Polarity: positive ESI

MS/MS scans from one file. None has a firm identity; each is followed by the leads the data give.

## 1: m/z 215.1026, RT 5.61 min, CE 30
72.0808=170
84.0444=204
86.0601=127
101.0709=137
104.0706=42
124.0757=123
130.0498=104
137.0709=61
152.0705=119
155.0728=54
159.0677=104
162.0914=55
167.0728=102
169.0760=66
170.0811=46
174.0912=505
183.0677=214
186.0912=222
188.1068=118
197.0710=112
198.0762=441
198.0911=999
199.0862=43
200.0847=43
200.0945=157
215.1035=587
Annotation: Ion formula probably C9H15N2O4+. Another ion of the same compound would help confirm this.

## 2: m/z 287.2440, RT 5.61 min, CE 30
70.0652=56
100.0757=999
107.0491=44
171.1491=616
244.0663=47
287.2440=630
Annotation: [M+H]+ of C14H30N4O2, probably N1,N12-Diacetylspermine, CC(=O)NCCCNCCCCNCCCNC(C)=O.
Candidates for C14H30N4O2 [M+H]+, with the chance of each: 0.72 N1,N12-Diacetylspermine, CC(=O)NCCCNCCCCNCCCNC(C)=O; 0.28 none of these
Fragment ions: m/z 70.0652 C4H8N+; m/z 100.0757 C5H10NO+; m/z 107.0491 C7H7O+; m/z 171.1491 C9H19N2O+; m/z 287.2440 C14H31N4O2+ (precursor)

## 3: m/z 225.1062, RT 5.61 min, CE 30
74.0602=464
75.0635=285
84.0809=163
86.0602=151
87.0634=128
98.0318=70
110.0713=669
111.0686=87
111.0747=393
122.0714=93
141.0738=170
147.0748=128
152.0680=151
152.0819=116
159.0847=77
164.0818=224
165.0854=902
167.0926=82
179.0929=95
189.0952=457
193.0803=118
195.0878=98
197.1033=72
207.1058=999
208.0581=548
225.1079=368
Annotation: Losses from the precursor: CH4O to 193.0803, C2H4O2 to 165.0854. By mass alone: 86.0602 C4H8NO+, 84.0809 C5H10N+, 74.0602 C3H8NO+. No formula scored well. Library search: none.

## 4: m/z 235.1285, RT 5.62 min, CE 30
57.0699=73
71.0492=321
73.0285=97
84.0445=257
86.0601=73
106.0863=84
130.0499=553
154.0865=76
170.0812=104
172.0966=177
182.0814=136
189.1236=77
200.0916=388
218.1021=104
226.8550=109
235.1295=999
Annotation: C9H19N2O5+; most likely C9H18N2O5 as [M+H]+. No structure assigned. Class: Carboxylic acids and derivatives.
Candidates for C9H18N2O5 [M+H]+, with the chance of each: 0.08 NC(=O)CCC(NCC(O)CCO)C(=O)O (in silico); 0.03 CC(CO)(CO)NC(CCC(N)=O)C(=O)O (in silico); 0.89 none of these
Fragment ions: m/z 57.0699 C4H9+; m/z 71.0492 C4H7O+; m/z 73.0285 C3H5O2+; m/z 84.0445 C4H6NO+; m/z 86.0601 C4H8NO+; m/z 106.0863 C4H12NO2+; m/z 130.0499 C5H8NO3+; m/z 154.0865 C8H12NO2+ (loss of CH7NO3); m/z 170.0812 C8H12NO3+ (loss of CH7NO2); m/z 172.0966 C8H14NO3+ (loss of CH5NO2); m/z 182.0814 C9H12NO3+ (loss of 2 H2O + NH3); m/z 189.1236 C8H17N2O3+ (loss of CH2O2); m/z 200.0916 C9H14NO4+ (loss of H2O + NH3); m/z 218.1021 C9H16NO5+ (loss of NH3); m/z 235.1295 C9H19N2O5+ (precursor)

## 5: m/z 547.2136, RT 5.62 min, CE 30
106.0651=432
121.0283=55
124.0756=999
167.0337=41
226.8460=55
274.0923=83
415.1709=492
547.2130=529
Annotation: Losses from the precursor: C5H8O4 to 415.1709. By mass alone: 124.0756 C7H10NO+, 106.0651 C7H8N+. Candidate ion formulas, none certain: C23H35N2O13+ 0.31. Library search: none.

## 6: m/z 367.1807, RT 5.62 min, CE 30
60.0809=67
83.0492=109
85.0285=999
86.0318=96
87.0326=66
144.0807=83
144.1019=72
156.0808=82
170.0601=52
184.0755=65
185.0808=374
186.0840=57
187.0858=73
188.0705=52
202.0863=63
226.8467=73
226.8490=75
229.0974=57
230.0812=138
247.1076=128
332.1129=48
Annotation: Ion formula probably C15H29N2O6S+. What was isolated is the M+2 isotope of that ion.

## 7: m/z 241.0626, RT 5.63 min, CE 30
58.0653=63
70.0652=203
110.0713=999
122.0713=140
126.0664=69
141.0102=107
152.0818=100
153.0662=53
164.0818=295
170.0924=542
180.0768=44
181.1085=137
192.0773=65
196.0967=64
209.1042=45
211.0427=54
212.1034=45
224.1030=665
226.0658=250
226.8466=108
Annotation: By mass alone: 153.0662 C7H9N2O2+, 70.0652 C4H8N+, 58.0653 C3H8N+. No formula scored well. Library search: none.

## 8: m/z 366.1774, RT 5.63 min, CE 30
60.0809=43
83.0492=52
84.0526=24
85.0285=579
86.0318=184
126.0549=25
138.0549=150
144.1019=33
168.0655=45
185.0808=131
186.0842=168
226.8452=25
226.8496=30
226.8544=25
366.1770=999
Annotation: By mass alone: 168.0655 C8H10NO3+, 144.1019 C7H14NO2+, 138.0549 C7H8NO2+, 85.0285 C4H5O2+, 83.0492 C5H7O+, 60.0809 C3H10N+. No formula scored well. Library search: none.
